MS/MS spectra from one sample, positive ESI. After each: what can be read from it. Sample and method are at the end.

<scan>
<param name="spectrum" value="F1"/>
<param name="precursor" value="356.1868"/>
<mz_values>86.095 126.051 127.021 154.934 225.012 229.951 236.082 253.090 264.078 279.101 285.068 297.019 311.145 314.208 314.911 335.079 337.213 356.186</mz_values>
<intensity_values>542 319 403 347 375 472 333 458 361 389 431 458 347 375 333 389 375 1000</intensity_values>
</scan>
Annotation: Tentative composition C21H26NO4+. This scan alone may not settle the call. Much of the strong signal is not assigned to this ion. It comes off at 164 s.

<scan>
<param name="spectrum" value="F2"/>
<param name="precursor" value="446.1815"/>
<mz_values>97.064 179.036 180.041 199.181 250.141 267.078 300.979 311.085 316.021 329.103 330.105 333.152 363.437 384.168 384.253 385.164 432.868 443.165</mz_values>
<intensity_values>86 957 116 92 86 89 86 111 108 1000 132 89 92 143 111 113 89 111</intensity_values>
<label>"C6H9O+" "" "" "" "" "" "" "" "" "C18H17O6+" "" "" "" "" "" "C22H25O6+ loss of CH3NO2" "" ""</label>
</scan>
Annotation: Tentative composition C23H28NO8+. It comes off at 191 s.
Candidates for C23H27NO8 [M+H]+, with the chance of each: COCCCN1C(=O)C(O)=C(C(=O)c2ccc(C)o2)C1c1cc(OC)c(OC)c(OC)c1: 0.19 | something else: 0.81

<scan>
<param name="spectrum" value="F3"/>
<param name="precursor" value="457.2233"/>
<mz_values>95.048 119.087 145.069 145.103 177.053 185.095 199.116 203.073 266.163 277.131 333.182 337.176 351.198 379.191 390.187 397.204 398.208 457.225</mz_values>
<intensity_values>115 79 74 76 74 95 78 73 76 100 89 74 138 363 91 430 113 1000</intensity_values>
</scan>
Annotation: Tentative composition C26H33O7+. This scan alone may not settle the call. It comes off at 232 s.

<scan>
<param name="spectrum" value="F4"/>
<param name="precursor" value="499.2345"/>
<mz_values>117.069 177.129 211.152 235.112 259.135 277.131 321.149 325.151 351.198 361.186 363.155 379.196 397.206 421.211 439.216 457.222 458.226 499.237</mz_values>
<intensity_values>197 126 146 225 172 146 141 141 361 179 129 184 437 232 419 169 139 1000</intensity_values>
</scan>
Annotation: Tentative composition C28H35O8+. This scan alone may not settle the call. It comes off at 260 s.

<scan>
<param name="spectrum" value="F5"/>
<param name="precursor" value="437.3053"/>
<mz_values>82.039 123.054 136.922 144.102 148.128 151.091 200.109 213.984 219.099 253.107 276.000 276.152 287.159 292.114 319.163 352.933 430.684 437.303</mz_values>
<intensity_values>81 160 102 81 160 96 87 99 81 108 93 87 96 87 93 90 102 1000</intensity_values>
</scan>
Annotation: Tentative composition C27H42NaO3+. Another ion of the same compound would help confirm this. It comes off at 261 s.

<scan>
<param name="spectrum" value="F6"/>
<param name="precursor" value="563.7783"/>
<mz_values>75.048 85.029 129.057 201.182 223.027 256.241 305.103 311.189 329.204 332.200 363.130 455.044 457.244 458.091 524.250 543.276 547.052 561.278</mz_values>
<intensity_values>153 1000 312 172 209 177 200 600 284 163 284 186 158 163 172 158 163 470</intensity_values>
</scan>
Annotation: Small ions: 85.029 C4H5O2+. No formula scored well. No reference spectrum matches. It comes off at 275 s.

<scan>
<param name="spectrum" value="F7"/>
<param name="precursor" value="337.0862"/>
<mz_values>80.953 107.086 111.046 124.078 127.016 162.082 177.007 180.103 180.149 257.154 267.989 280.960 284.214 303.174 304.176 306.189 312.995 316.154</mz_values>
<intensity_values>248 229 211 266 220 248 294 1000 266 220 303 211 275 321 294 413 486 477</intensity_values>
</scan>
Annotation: Small ions: 107.086 C8H11+. No formula scored well. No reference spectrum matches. It comes off at 288 s.

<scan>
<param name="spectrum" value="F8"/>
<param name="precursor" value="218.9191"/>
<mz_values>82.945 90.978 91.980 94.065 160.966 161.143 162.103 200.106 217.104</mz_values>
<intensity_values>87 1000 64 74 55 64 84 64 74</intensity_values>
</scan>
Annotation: Reads as inorganic or metal-containing ion. It comes off at 613 s.

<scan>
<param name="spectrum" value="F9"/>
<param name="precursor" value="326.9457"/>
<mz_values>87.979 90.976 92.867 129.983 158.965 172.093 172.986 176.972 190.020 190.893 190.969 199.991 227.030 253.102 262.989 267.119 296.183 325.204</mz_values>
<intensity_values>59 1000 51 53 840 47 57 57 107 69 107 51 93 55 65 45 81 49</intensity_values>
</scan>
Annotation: Candidate ion formulas, none certain: C10H3F3KN2O3S+, score 0.82. Top candidate: [M+K]+ of C10H3F3N2O3S. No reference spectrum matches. It comes off at 629 s.

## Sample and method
Organism or sample type: Homo sapiens
Instrument: impact
Sample: time: day 24; method: C18 reverse phase, ESI positive, Maxis Impact HD; material: feces; clinical group: healthy; extract: ethanol-water (9:1)
Study: Malawi Legume Study
